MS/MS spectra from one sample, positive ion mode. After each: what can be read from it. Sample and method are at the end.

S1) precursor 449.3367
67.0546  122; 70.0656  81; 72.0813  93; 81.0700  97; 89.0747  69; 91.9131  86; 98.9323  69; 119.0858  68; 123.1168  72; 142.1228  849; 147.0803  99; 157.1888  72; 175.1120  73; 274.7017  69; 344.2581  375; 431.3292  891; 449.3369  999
Ion formula C26H45N2O4+; adduct and structure open. Estimated probability 0.98. Eluted at 4.8 min.
Annotated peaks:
- 67.0546 C5H7+
- 70.0656 C4H8N+
- 72.0813 C4H10N+
- 81.0700 C6H9+
- 119.0858 C9H11+
- 123.1168 C9H15+
- 142.1228 C8H16NO+
- 147.0803 C10H11O+
- 175.1120 C12H15O+
- 344.2581 C22H34NO2+
- 449.3369 C26H45N2O4+ (precursor)

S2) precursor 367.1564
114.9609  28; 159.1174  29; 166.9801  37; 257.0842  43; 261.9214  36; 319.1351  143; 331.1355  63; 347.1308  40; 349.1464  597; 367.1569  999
Precursor loses H2O to 349.1464, 2 H2O to 331.1355. Tentative formulas, best first: C19H27O5S+ 0.35. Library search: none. Eluted at 6.2 min.

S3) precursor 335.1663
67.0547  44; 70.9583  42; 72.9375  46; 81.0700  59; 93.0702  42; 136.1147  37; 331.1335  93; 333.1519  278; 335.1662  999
Small ions: 93.0702 C7H9+, 81.0700 C6H9+, 67.0547 C5H7+. No confident formula. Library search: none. Eluted at 6.6 min.

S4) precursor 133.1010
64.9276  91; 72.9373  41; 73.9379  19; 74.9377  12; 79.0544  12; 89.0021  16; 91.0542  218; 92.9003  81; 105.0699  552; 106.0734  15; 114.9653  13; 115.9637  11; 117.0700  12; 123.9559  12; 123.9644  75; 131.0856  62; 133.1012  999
Ion formula C10H13+; adduct and structure open. A better scan would help confirm this. Estimated probability 0.98. Eluted at 5.0 min.
Annotated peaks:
- 91.0542 C7H7+ (loss of C3H6)
- 105.0699 C8H9+ (loss of C2H4)
- 133.1012 C10H13+ (precursor)

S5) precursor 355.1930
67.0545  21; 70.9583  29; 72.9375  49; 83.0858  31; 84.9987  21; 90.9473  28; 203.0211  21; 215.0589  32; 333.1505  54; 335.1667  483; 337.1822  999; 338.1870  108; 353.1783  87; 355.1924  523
Precursor loses H2O to 337.1822. Tentative formulas, best first: C19H31O4S+ 0.85. The first would be C19H30O4S as [M+H]+. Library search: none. Eluted at 7.0 min.

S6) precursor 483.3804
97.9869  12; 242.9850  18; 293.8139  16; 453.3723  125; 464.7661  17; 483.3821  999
Ion formula probably C30H52NaO3+. Estimated probability 0.55. Eluted at 7.9 min.
Possible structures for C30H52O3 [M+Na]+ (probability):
- Protopanaxadiol, CC(C)=CCCC(C)(O)C1CCC2(C)C1C(O)CC1C3(C)CCC(O)C(C)(C)C3CCC12C (0.34)
- Panaxadiol, CC1(C)CCCC(C)(C2CCC3(C)C2C(O)CC2C4(C)CCC(O)C(C)(C)C4CCC23C)O1 (0.04)
- not listed (0.62)
Annotated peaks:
- 453.3723 C29H50NaO2+ (loss of CH2O)
- 483.3821 C30H52NaO3+ (precursor)

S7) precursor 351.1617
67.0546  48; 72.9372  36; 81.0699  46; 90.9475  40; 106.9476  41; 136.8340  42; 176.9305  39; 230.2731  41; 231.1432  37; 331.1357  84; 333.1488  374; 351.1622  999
Small ions: 81.0699 C6H9+, 67.0546 C5H7+. No confident formula. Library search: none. Eluted at 5.4 min.

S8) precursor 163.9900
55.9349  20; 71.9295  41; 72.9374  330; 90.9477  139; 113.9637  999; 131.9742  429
Reads as inorganic or metal-containing ion. Estimated probability 0.80. Eluted at 9.0 min.

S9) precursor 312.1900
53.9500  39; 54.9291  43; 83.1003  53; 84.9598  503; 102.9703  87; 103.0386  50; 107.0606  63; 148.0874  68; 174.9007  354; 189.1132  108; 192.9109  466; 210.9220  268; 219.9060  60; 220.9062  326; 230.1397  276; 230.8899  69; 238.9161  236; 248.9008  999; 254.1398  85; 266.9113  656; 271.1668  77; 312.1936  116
Small ions: 107.0606 C6H7N2+, 103.0386 C4H7O3+. No confident formula. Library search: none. Eluted at 12.0 min.

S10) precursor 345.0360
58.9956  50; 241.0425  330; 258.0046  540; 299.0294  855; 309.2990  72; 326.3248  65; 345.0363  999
C16H13N2O3S2+; most likely C16H12N2O3S2 as [M+H]+. No structure assigned. Estimated probability 0.98. Eluted at 5.0 min.
Possible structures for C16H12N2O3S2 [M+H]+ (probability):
- O=C(O)C1CSC(C2=NC3=CC(C=c4cc(O)ccc4=C3)S2)=N1 (0.12)
- COc1ccc2c(ccc3nc(C4=NC(C(=O)O)CS4)sc32)c1 (in silico) (0.10)
- O=C(O)C1CSC(c2cc(O)c3c(c2)Sc2ccccc2N3)=N1 (in silico) (0.03)
- not listed (0.75)
Annotated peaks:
- 58.9956 C2H3S+
- 241.0425 C13H9N2OS+
- 258.0046 C13H8NOS2+ (loss of C3H5NO2)
- 345.0363 C16H13N2O3S2+ (precursor)

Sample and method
Organism or sample type: Mus musculus
Instrument: Q Exactive
Preparation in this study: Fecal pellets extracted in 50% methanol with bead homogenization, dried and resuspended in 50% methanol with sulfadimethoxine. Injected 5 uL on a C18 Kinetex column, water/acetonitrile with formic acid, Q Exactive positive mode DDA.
Setting: chronic disruption of rhythms
Social defeat: SD
Time: day -1
Material: feces
Treatment: vehicle (borate-buffered saline)
Strain: C57BL/6N
Method: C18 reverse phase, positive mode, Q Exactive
Latitude and longitude as deposited: 40.10 N, 107.25 W
Project: ONR Primary - Stool
MassIVE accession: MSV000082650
